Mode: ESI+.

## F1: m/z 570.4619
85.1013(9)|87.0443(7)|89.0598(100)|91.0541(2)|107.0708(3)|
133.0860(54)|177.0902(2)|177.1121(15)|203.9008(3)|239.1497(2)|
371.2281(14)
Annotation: Small ions: 133.0860 C6H13O3+, 89.0598 C4H9O2+, 87.0443 C4H7O2+, 85.1013 C6H13+. RT 6.8 min.

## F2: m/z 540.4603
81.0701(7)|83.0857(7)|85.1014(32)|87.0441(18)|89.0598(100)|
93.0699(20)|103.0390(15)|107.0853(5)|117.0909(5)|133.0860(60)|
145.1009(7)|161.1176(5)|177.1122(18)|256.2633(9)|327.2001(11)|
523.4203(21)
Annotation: Small ions: 161.1176 C8H17O3+, 145.1009 C11H13+, 133.0860 C6H13O3+, 117.0909 C6H13O2+, 103.0390 C4H7O3+, 93.0699 C7H9+, 89.0598 C4H9O2+, 87.0441 C4H7O2+, 85.1014 C6H13+, 83.0857 C6H11+, 81.0701 C6H9+. RT 6.8 min.

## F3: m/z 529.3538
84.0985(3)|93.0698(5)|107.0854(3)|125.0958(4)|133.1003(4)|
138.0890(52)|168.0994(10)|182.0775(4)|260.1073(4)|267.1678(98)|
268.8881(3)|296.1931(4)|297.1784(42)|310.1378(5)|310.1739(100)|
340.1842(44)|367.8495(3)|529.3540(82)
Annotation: Tentative composition C24H53N2O8S+. This ion alone may not settle the call. Confidence 0.56. RT 6.8 min.
Peaks: 93.0698: C7H9+; 529.3540: C24H53N2O8S+ precursor

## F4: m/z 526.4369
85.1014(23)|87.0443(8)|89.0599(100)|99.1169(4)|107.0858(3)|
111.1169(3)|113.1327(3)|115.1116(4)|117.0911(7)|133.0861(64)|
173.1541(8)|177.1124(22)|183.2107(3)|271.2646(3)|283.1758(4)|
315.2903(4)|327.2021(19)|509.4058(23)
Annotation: Small ions: 173.1541 C10H21O2+, 133.0861 C6H13O3+, 117.0911 C6H13O2+, 89.0599 C4H9O2+, 87.0443 C4H7O2+, 85.1014 C6H13+. RT 6.7 min.

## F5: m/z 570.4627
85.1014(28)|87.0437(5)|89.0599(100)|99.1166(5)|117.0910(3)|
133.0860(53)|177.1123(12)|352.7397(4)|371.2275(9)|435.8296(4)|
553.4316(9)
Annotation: Small ions: 133.0860 C6H13O3+, 99.1166 C7H15+, 89.0599 C4H9O2+, 85.1014 C6H13+. RT 6.7 min.

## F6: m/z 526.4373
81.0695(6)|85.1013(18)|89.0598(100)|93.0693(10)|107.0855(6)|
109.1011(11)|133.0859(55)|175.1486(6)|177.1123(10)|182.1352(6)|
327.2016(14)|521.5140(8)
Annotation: Small ions: 133.0859 C6H13O3+, 109.1011 C8H13+, 107.0855 C8H11+, 89.0598 C4H9O2+, 85.1013 C6H13+, 81.0695 C6H9+. RT 6.8 min.

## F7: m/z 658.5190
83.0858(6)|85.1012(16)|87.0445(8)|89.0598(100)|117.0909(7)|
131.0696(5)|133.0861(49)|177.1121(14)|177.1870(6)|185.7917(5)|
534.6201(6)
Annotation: Small ions: 133.0861 C6H13O3+, 117.0909 C6H13O2+, 89.0598 C4H9O2+, 87.0445 C4H7O2+, 85.1012 C6H13+, 83.0858 C6H11+. RT 6.7 min.

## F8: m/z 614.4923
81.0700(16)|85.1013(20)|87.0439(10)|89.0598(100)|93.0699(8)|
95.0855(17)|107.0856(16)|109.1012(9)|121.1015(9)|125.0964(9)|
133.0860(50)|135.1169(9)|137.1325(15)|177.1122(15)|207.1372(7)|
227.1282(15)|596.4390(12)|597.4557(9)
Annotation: Small ions: 137.1325 C10H17+, 135.1169 C10H15+, 133.0860 C6H13O3+, 121.1015 C9H13+, 109.1012 C8H13+, 107.0856 C8H11+, 95.0855 C7H11+, 93.0699 C7H9+, 89.0598 C4H9O2+, 87.0439 C4H7O2+, 85.1013 C6H13+, 81.0700 C6H9+. RT 6.7 min.

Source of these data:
Study organism: Homo sapiens
Acquired on: Q Exactive
Run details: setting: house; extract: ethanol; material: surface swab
Data set: Homechem LCMS data
MassIVE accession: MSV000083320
